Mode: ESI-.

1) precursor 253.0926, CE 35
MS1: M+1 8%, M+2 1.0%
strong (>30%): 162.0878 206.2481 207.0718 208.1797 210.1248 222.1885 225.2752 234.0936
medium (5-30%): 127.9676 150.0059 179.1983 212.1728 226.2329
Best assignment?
Ion formula probably C9H17O8-. A better scan would help confirm this. Much of the strong signal is not assigned to this ion. Eluted at 1009 s.

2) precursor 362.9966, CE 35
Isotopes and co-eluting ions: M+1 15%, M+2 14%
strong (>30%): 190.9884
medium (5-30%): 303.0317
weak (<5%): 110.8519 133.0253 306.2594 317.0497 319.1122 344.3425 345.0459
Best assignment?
Likely inorganic or metal-containing ion. A better scan would help confirm this. Eluted at 1011 s.

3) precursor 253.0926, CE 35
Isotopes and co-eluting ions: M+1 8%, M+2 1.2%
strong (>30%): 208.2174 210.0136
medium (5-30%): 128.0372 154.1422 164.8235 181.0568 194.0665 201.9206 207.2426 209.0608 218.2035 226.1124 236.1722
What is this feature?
Ion formula probably C9H17O8-. Much of the strong signal is not assigned to this ion. Eluted at 1049 s.

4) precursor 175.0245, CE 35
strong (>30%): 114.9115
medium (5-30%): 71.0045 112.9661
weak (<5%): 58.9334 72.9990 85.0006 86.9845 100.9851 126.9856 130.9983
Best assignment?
Ion formula probably C6H7O6-. Much of the strong signal is not assigned to this ion. The spectrum may be mixed. Eluted at 1019 s.

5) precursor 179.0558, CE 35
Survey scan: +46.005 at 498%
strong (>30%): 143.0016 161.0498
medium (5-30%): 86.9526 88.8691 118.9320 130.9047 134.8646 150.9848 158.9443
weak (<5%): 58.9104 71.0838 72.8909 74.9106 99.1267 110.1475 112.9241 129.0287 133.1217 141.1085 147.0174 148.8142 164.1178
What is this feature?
C6H11O6-; most likely C6H12O6 as [M-H]-. No structure assigned. Much of the strong signal is not assigned to this ion. Eluted at 1042 s.

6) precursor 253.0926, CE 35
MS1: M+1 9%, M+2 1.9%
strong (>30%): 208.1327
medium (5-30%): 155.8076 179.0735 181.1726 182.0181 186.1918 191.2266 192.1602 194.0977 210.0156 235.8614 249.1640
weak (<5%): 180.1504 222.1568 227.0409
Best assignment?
Ion formula probably C9H17O8-. A better scan would help confirm this. Much of the strong signal is not assigned to this ion. Eluted at 1011 s.

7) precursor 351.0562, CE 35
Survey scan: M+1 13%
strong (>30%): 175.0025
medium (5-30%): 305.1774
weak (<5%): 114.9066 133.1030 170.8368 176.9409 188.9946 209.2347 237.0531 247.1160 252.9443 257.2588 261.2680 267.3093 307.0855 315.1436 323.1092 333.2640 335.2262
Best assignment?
Ion formula probably C12H15O12-. This ion alone may not settle the call. Eluted at 1032 s.

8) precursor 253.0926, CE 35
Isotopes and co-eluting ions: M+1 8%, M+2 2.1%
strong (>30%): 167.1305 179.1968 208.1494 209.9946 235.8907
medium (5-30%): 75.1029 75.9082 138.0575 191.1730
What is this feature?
Ion formula probably C9H17O8-. Much of the strong signal is not assigned to this ion. Eluted at 1013 s.

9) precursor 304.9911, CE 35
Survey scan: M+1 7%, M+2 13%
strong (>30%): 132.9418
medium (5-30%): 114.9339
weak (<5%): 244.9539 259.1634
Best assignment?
Likely inorganic or metal-containing ion. Eluted at 1049 s.

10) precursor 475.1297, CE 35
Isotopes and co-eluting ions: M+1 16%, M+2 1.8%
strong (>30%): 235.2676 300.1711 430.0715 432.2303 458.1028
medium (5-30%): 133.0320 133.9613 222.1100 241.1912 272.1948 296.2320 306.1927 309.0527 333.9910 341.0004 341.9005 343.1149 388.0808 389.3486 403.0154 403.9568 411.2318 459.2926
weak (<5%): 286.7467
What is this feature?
Neutral losses: NH3 to 458.1028, C2H7N to 430.0715. Formula: undetermined. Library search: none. Eluted at 1046 s.

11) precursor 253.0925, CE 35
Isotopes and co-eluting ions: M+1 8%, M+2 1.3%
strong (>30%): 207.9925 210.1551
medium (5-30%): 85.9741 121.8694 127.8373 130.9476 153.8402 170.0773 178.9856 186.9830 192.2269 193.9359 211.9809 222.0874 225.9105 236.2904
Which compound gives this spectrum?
Ion formula probably C9H17O8-. A better scan would help confirm this. Much of the strong signal is not assigned to this ion. Eluted at 1046 s.

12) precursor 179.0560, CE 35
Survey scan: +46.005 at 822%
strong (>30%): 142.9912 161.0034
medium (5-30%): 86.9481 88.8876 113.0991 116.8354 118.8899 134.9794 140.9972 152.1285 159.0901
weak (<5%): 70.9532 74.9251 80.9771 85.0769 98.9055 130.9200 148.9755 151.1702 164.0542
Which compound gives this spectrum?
Ion formula probably C6H11O6-. Much of the strong signal is not assigned to this ion. Eluted at 1035 s.

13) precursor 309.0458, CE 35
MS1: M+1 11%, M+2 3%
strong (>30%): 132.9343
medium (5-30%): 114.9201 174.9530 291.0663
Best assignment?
Likely inorganic or metal-containing ion. Eluted at 1007 s.

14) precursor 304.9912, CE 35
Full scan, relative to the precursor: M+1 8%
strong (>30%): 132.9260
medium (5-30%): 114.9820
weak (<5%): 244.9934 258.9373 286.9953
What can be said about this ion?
Likely inorganic or metal-containing ion. Eluted at 1046 s.

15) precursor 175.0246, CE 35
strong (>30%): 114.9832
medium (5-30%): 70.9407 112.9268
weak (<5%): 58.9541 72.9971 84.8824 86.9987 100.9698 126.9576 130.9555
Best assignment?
The ion is C6H7O6-. A better scan would help confirm this. Much of the strong signal is not assigned to this ion. Eluted at 1051 s.

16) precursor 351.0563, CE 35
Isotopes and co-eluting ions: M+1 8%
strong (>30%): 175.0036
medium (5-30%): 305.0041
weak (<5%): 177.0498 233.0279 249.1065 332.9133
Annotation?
C12H15O12-; most likely C6H8O6 as [2M-H]-. No structure assigned. This ion alone may not settle the call. Eluted at 1034 s.

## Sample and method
Listed for the study as a whole: Petroselinum crispum, blank sample
Mass spectrometer: LTQ-FT (Thermo Fisher Scientific)
Run details: cultivar: Paramount; tissue: shoot; organism: Petroselinum crispum
Data set: LC-MS analysis of parsley
